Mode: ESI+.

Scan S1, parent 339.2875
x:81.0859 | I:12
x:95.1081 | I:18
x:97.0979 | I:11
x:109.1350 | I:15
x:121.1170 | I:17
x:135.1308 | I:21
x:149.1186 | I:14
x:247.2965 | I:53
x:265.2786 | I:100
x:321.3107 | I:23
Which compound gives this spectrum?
Composition C21H39O3+; not identified further. This scan alone may not settle the call. Some main peaks are unassigned, so the spectrum may be mixed. RT 3731 s.

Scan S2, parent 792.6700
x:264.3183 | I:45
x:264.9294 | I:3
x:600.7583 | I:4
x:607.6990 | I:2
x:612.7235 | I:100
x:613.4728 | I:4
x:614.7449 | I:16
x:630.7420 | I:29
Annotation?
Composition C48H90NO7+; not identified further. This scan alone may not settle the call. Some main peaks are unassigned, so the spectrum may be mixed. RT 3724 s.

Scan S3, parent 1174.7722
x:509.1465 | I:1
x:1012.7242 | I:11 | label:C54H103NNaO14+
x:1013.7277 | I:6
x:1174.7766 | I:100 | label:C60H113NNaO19+ precursor
Which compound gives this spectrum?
Tentative composition C60H113NNaO19+. RT 3705 s.

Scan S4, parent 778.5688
x:95.0854 | I:14 | label:C7H11+
x:120.9658 | I:71
x:145.9973 | I:14 | label:C2H6NNaO3P+
x:164.0078 | I:100 | label:C2H8NNaO4P+
x:279.2675 | I:23 | label:C19H35O+
x:307.2988 | I:15 | label:C21H39O+
x:495.2829 | I:19 | label:C25H45NaO6P+
x:615.5691 | I:24
x:637.5517 | I:34
x:735.5273 | I:74 | label:C41H77NaO7P+ loss of C2H5N
Annotation?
C43H82NNaO7P+; most likely C43H82NO7P as [M+Na]+. No structure assigned. RT 3702 s.

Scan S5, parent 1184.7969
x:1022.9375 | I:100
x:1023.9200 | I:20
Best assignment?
Tentative composition C62H115NNaO18+. This scan alone may not settle the call. RT 3731 s.

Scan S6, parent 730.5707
x:339.2929 | I:25 | label:C24H37N+•
x:364.2881 | I:20
x:367.3295 | I:6
x:390.3280 | I:3
x:391.4210 | I:3
x:392.2950 | I:100 | label:C27H38NO+
x:392.9935 | I:5
x:589.6324 | I:3
x:712.6440 | I:15
Which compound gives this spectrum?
Tentative composition C41H81NO7P+. RT 3718 s.

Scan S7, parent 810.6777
x:184.0027 | I:4
x:627.6453 | I:12 | label:C44H83O+
x:630.7277 | I:9
x:669.6805 | I:3
x:723.6469 | I:3
x:750.8651 | I:7
x:751.6791 | I:100 | label:C47H91O6+ loss of CHNO2
x:752.6832 | I:2
x:792.7937 | I:33
x:793.7289 | I:3
What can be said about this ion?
Tentative composition C48H92NO8+. Another ion of the same compound would help confirm this. RT 3723 s.

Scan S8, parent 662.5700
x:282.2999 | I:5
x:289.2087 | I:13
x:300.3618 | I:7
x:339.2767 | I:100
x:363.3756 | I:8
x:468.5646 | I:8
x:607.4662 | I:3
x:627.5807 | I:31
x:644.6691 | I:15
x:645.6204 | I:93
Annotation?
Composition C41H76NO5+; not identified further. This scan alone may not settle the call. Some main peaks are unassigned, so the spectrum may be mixed. RT 3725 s.

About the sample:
Sample origin: Homo sapiens
Acquired on: LTQ Orbitrap Velos
Study design: Primary human airway epithelial cells were infected with icMERS-CoV or mock-infected and collected over a time course (0 to 48 h) for lipidomics. The design allows comparison of infected versus mock cells at matched time points.
Material: primary human airway epithelial cells
Extract: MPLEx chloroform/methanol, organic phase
Treatment: mock infection
Method: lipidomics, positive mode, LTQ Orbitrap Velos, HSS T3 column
Time: 12 h
Title: Primary human airway epithelial cells lipidome response to an icMERS coronavirus
MassIVE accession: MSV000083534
